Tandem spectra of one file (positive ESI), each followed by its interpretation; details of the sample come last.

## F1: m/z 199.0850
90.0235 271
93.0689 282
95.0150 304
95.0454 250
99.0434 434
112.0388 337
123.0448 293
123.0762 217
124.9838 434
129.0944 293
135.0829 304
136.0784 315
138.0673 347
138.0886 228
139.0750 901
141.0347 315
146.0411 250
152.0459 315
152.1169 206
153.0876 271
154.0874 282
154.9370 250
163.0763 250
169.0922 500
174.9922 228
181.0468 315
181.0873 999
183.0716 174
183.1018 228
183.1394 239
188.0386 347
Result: Low-mass fragments fit 93.0689 C7H9+. No formula scored well. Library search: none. Retention 0.6 min.

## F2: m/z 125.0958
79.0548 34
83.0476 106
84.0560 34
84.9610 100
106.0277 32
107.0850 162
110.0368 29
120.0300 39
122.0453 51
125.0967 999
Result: Precursor loses H2O to 107.0850, C3H6 to 83.0476, C2H6O to 79.0548. The ion is C8H13O+. This scan alone may not settle the call. Retention 0.7 min.

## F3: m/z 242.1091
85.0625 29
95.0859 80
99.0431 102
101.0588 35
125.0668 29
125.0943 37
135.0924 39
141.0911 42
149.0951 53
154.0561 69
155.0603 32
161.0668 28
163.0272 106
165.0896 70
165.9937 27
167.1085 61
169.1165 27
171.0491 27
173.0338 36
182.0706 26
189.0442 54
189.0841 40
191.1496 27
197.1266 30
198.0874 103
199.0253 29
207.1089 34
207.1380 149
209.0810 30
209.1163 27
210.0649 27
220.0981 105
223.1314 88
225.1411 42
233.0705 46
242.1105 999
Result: No formula scored well. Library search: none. Retention 2.2 min.

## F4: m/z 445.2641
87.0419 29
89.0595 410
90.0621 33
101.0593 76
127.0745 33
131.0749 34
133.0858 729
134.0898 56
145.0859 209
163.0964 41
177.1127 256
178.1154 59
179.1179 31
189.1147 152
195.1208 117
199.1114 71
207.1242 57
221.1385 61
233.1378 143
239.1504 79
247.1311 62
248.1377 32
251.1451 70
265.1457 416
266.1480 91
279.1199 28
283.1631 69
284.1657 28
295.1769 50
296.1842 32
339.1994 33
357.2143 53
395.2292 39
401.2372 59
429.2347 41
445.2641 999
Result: Likely formula C19H40O11 ([M+H]+, ion C19H41O11+). This scan alone may not settle the call. (p = 0.76). Retention 2.2 min.
Structure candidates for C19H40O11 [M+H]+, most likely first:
- OCCOCCOCCOCCOCCOCCOCCOCCOCCOCO (31%)
- OCCOCCOCCOCC(COCCOCCOCCO)OCCOCCO (13%)
- COC(O)COCCOCCOCCOCCOCCOCCOCCOCCO (4%)
- not listed (52%)

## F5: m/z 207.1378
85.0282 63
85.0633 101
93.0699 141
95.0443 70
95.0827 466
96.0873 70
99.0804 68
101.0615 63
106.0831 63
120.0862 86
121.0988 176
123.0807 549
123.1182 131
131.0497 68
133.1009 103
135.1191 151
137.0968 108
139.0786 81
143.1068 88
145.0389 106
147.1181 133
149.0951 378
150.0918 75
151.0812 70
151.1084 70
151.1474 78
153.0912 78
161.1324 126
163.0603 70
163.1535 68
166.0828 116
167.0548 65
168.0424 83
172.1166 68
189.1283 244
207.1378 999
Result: Precursor loses CH2O2 to 161.1324. Main product ions: 161.1324 C12H17+, 149.0951 C10H13O+, 123.0807 C8H11O+, 93.0699 C7H9+. The ion is C13H19O2+. Retention 2.4 min.

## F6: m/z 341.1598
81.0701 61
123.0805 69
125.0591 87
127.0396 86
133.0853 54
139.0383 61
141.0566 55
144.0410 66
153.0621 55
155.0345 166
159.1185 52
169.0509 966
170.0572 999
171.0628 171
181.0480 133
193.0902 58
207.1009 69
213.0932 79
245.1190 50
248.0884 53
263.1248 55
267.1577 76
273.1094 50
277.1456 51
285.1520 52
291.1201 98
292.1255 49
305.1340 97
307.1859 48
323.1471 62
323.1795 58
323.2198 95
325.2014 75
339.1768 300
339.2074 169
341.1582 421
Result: Low-mass fragments fit 123.0805 C8H11O+, 81.0701 C6H9+. No formula scored well. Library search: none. Retention 3.0 min.

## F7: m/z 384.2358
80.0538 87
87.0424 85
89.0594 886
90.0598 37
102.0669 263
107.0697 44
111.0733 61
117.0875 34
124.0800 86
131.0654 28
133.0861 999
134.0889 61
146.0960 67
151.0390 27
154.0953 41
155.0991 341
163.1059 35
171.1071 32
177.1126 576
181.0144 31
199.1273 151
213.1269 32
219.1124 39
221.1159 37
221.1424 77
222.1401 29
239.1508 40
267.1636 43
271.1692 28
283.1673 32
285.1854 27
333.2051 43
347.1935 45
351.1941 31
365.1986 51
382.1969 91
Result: Ion formula probably C20H34NO6+. This scan alone may not settle the call. (p = 0.78). Retention 3.0 min.

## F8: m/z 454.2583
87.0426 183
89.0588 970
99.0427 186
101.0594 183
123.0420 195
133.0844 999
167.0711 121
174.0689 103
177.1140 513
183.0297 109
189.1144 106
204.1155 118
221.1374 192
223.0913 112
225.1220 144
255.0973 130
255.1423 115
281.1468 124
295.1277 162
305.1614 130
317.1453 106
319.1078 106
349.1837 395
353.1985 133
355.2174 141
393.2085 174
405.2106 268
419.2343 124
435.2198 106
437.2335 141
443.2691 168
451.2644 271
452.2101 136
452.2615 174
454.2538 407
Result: Low-mass fragments fit 101.0594 C5H9O2+, 89.0588 C4H9O2+. Commonly read as 89.0588 (polyethylene glycol unit), though other structures fit. No formula scored well. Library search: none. Retention 3.0 min.
